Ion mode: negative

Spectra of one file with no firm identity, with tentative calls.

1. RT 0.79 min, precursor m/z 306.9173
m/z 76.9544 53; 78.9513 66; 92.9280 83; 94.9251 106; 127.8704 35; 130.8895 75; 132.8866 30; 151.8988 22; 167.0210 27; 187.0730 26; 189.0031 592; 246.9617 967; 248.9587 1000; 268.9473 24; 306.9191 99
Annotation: Likely inorganic or metal-containing ion.

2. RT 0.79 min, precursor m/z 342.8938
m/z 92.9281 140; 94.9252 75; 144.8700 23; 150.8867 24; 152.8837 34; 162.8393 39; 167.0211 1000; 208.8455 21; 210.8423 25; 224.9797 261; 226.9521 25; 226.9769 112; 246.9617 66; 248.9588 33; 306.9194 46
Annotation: Likely inorganic or metal-containing ion.

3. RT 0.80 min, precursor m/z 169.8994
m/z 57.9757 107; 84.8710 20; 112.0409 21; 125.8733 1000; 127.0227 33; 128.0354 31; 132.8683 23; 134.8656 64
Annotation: Likely inorganic or metal-containing ion.

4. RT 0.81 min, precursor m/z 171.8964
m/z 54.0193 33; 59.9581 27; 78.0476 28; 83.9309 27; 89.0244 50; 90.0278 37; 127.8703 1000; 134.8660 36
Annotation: Likely inorganic or metal-containing ion.

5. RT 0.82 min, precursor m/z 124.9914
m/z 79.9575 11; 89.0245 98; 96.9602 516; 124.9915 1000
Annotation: [M-H]- of C2H6O4S, probably Ethyl sulfate, CCOS(=O)(=O)O. Likely class: Organic sulfuric acids and derivatives.
Annotated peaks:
96.9602 HO4S- hydrogen sulfate
124.9915 C2H5O4S- precursor
Chance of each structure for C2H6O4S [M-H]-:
Ethyl sulfate, CCOS(=O)(=O)O 0.86
none of these 0.14

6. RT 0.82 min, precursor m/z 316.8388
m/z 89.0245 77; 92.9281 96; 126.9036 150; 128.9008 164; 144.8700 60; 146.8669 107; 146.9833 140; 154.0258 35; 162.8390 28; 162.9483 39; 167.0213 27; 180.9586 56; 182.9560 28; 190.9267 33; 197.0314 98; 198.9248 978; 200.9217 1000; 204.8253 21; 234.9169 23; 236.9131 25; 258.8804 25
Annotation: Likely inorganic or metal-containing ion.

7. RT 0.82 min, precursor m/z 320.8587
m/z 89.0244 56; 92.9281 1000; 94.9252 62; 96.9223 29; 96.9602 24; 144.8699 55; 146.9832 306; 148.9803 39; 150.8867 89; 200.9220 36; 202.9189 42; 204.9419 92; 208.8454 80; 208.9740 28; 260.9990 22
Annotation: Likely inorganic or metal-containing ion.

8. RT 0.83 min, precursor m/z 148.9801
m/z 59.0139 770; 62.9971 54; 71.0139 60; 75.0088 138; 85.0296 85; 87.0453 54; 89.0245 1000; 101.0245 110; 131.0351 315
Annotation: No confident match or formula.
